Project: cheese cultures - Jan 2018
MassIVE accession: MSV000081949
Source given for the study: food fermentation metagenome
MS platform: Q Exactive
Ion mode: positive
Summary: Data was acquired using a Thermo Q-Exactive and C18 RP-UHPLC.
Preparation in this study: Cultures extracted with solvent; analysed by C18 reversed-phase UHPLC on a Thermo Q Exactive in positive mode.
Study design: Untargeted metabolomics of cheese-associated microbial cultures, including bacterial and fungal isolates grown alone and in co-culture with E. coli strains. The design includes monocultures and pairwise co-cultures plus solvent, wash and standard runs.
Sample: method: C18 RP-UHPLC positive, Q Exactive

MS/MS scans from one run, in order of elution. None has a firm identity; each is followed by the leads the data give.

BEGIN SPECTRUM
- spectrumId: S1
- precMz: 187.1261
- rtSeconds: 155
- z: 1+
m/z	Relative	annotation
88.0216	100	C3H6NS+ (loss of C6H13N)
187.1254	35	precursor
83.0858	17	C6H11+ (loss of C3H8N2S)
85.0284	14
146.0599	6
105.9346	5
55.9348	5
128.9507	5
123.9454	5
181.9498	5
END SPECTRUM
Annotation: [M+H]+ of C9H18N2S; a weak lead is 3-cyclohexyl-1,1-dimethylthiourea, CN(C)C(=S)NC1CCCCC1 or something close to it.
Chance of each structure for C9H18N2S [M+H]+: 3-cyclohexyl-1,1-dimethylthiourea, CN(C)C(=S)NC1CCCCC1, p=34%; not listed, p=66%

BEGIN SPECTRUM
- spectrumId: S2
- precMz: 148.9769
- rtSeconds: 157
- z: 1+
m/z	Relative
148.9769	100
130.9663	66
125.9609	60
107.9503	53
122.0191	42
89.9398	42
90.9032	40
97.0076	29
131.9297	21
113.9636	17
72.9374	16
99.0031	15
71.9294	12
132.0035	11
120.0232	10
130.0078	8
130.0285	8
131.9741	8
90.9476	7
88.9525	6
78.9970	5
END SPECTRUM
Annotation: Reads as inorganic or metal-containing ion.

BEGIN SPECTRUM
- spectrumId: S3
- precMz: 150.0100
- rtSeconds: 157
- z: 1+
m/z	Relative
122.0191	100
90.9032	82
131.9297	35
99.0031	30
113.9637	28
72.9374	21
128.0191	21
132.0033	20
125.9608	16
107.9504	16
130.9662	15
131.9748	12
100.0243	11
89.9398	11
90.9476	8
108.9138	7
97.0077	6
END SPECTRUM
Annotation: Reads as inorganic or metal-containing ion.

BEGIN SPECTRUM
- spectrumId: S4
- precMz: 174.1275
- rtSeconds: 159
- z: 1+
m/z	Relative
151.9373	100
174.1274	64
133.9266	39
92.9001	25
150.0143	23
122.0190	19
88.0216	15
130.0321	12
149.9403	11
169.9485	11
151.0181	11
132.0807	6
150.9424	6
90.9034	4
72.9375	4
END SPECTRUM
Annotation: Best ion formula, uncertain: C12H16N+. Much of the strong signal is not assigned to this ion.

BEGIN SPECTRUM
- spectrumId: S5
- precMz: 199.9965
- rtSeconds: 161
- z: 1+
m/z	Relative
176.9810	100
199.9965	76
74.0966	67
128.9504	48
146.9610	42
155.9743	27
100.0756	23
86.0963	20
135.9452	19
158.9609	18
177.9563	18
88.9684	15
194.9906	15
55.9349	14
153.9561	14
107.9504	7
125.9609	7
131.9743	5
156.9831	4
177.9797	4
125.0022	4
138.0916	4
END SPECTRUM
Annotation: Reads as inorganic or metal-containing ion.

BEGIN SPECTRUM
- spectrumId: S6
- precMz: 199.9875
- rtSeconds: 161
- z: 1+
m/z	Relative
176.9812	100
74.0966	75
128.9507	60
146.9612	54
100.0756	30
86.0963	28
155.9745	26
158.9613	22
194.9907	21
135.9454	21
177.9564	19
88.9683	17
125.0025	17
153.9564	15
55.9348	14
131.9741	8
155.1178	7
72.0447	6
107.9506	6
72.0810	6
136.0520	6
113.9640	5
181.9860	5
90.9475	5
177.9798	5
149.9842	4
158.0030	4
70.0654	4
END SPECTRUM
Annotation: Reads as inorganic or metal-containing ion.

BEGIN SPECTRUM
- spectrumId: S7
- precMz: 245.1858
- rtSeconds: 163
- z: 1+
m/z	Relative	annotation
86.0964	100	C5H12N+ (loss of C7H13NO3)
85.0284	33	C4H5O2+ (loss of C8H20N2O)
187.0960	7
132.1019	4	C6H14NO2+ (loss of C6H11NO)
END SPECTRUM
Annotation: [M+H]+ of C12H24N2O3; a weak lead is Leucylleucine, CC(C)CC(N)C(=O)NC(CC(C)C)C(=O)O or something close to it.
Chance of each structure for C12H24N2O3 [M+H]+: Leucylleucine, CC(C)CC(N)C(=O)NC(CC(C)C)C(=O)O, p=56%; H-Leu-Ile-OH, CCC(C)C(NC(=O)C(N)CC(C)C)C(=O)O, p=5%; H-Ile-Leu-OH, CCC(C)C(N)C(=O)NC(CC(C)C)C(=O)O, p=4%; Isoleucylisoleucine, CCC(C)C(N)C(=O)NC(C(=O)O)C(C)CC, p=3%; not listed, p=32%

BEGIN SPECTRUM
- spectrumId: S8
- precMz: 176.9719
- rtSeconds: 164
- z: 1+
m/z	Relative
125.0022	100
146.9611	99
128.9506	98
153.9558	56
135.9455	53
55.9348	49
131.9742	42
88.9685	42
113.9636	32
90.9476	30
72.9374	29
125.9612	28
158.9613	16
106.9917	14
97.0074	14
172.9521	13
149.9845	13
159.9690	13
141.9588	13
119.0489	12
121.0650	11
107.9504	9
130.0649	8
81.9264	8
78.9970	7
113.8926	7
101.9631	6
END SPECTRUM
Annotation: Reads as inorganic or metal-containing ion.

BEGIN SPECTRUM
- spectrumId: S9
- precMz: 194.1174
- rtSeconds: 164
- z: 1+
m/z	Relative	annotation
194.1174	100	precursor
135.0439	56	C8H7O2+ (loss of C3H9N)
58.0655	18	C3H8N+ (loss of C8H8O2)
111.9681	3
136.0472	3
END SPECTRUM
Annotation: C11H16NO2+; most likely C11H16NO2 as [M]+. No structure assigned.
Chance of each structure for C11H16NO2 [M]+: (4-carboxyphenyl)methyl-trimethylazanium, C[N+](C)(C)Cc1ccc(C(=O)O)cc1, p=57%; (3-carboxyphenyl)methyl-trimethylazanium, C[N+](C)(C)Cc1cccc(C(=O)O)c1, p=6%; not listed, p=37%

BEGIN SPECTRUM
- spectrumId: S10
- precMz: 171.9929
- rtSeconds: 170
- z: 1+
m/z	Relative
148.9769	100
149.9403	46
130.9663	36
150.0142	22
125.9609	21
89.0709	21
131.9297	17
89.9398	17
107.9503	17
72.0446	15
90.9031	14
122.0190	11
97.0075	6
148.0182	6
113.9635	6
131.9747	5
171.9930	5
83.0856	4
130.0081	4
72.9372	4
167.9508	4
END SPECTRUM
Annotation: Reads as inorganic or metal-containing ion.

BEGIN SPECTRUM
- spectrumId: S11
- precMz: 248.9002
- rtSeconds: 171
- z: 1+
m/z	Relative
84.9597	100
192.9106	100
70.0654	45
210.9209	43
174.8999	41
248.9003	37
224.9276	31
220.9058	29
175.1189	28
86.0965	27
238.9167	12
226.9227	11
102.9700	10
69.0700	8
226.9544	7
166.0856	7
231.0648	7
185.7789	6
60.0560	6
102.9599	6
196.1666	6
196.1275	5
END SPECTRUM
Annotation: Reads as inorganic or metal-containing ion.

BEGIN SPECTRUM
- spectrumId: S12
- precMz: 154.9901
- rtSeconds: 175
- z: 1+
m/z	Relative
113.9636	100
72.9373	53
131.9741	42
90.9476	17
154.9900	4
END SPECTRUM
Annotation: Reads as inorganic or metal-containing ion.

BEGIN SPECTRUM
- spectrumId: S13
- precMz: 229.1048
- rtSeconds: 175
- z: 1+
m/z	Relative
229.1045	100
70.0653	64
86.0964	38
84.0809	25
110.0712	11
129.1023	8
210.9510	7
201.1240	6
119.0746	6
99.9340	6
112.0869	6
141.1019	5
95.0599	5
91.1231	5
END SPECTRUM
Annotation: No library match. Ranked ion formulas (unconfirmed): C7H13N6O3+ (score 0.13, explains 67%). Small ions: 112.0869 C5H10N3+, 110.0712 C5H8N3+, 95.0599 C5H7N2+, 86.0964 C5H12N+, 84.0809 C5H10N+, 70.0653 C4H8N+.

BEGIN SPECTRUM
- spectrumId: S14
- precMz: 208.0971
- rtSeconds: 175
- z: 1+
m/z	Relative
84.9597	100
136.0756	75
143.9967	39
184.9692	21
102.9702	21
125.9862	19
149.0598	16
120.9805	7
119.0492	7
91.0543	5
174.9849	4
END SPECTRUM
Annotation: Best ion formula, uncertain: C11H14NO3+. Another ion of the same compound would help confirm this. Much of the strong signal is not assigned to this ion.

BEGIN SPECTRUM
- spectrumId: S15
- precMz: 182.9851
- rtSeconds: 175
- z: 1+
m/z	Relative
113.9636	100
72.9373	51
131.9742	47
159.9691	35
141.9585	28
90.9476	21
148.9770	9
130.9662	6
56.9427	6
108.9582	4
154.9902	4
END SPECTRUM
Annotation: Reads as inorganic or metal-containing ion.

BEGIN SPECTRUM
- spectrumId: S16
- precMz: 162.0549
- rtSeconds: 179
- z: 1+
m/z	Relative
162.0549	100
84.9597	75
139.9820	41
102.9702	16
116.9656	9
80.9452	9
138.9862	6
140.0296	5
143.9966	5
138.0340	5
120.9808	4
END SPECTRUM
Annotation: Reads as magnesium adduct ion (MgC3H12N3OS+).

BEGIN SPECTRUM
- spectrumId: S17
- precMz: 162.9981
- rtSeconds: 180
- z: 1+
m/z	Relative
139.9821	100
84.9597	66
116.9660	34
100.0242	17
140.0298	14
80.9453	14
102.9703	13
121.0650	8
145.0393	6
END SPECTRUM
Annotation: Reads as inorganic or metal-containing ion.

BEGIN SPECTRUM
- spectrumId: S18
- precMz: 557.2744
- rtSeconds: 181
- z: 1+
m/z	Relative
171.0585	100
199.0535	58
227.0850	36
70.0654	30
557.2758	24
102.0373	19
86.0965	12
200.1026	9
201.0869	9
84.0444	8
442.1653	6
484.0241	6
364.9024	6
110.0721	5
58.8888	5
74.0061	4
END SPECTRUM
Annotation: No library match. Formula: undetermined. Small ions: 86.0965 C5H12N+, 84.0444 C4H6NO+, 70.0654 C4H8N+.

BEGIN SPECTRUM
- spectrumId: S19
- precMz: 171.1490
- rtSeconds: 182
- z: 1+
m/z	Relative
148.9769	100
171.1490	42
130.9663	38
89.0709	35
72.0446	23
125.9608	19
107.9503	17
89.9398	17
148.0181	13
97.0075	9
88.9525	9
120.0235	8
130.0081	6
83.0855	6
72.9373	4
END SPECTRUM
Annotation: Best ion formula, uncertain: C9H19N2O+. Much of the strong signal is not assigned to this ion.
